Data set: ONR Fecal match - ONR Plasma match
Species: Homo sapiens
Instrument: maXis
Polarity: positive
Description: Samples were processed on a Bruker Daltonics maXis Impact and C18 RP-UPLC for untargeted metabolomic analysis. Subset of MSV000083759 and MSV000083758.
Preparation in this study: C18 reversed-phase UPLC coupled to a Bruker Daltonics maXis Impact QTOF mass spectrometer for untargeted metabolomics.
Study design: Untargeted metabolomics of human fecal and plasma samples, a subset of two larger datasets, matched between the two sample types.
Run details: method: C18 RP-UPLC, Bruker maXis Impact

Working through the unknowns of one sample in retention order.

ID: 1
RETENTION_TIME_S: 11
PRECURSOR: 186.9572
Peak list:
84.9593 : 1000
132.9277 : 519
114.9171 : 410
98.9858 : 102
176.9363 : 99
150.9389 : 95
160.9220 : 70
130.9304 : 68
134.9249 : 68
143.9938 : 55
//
Reads as inorganic or metal-containing ion. (p = 0.80)

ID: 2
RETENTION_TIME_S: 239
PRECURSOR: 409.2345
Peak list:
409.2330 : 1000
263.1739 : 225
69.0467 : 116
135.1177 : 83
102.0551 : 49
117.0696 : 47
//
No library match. No formula scored well. Fragments with one fitting formula: 117.0696 C9H9+, 102.0551 C4H8NO2+.

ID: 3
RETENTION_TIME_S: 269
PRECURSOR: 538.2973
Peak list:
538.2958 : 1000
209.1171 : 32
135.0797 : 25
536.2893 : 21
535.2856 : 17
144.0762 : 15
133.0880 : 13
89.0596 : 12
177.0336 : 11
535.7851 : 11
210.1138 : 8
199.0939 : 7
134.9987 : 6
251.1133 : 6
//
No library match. No formula scored well. Fragments with one fitting formula: 144.0762 C5H10N3O2+, 89.0596 C4H9O2+. Often a marker: 89.0596 (polyethylene glycol unit); isomers are possible.

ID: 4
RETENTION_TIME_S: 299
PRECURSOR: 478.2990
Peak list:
380.3306 : 1000 = C27H42N+ (H2O4S lost)
398.3422 : 348 = C27H44NO+ (SO3 lost)
478.3002 : 323 = C27H44NO4S+ (precursor)
381.3360 : 189
399.3445 : 108
//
Best ion formula, uncertain: C27H44NO4S+. (p = 0.63)

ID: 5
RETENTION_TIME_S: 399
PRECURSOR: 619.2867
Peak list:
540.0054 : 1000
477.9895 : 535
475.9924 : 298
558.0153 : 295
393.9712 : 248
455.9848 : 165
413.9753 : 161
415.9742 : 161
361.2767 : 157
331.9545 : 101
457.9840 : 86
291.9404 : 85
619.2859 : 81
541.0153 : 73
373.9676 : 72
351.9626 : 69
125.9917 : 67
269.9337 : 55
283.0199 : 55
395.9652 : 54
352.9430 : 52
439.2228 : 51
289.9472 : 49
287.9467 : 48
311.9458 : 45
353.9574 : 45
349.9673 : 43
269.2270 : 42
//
Ion formula C27H49NaO12P+; adduct and structure open. Another ion of the same compound would help confirm this. Much of the strong signal is not assigned to this ion.

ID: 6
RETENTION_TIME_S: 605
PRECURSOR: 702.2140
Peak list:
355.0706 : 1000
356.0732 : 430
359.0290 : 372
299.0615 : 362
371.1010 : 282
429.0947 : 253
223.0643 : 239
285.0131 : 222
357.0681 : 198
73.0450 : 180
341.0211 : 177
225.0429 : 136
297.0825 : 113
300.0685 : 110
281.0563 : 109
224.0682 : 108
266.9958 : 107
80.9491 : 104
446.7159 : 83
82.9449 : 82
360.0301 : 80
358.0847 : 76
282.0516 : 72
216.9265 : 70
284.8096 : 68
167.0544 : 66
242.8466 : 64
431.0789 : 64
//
Reads as siloxane background ion. (p = 0.95)

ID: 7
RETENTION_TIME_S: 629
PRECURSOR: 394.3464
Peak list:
394.3470 : 1000 = C28H44N+ (precursor)
134.0964 : 144 = C9H12N+
322.2533 : 85 = C23H32N+ (C5H12 lost)
184.8865 : 53
323.2583 : 47
379.3127 : 43
80.9490 : 42
//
Tentatively DODPA, CC(C)(C)CC(C)(C)c1ccc(Nc2ccc(C(C)(C)CC(C)(C)C)cc2)cc1 (C28H43N, [M+H]+). (p = 0.55).
Structure candidates for C28H43N [M+H]+, most likely first: DODPA, CC(C)(C)CC(C)(C)c1ccc(Nc2ccc(C(C)(C)CC(C)(C)C)cc2)cc1: 55%; CCCCCC(C)(C)c1ccc(Nc2ccc(C(C)(C)CCCCC)cc2)cc1: 10%; other: 35%

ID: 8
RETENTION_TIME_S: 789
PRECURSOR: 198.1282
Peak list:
91.0540 : 1000 = C7H7+
156.1730 : 160
148.9766 : 100
92.0576 : 68
158.9723 : 66
121.0996 : 64
65.0387 : 59 = C5H5+
145.0723 : 58
165.0703 : 57
95.0844 : 56
170.0978 : 55
95.0611 : 49
109.0741 : 47
//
Best ion formula, uncertain: C14H16N+. The call may need more than this one scan. (p = 0.84)
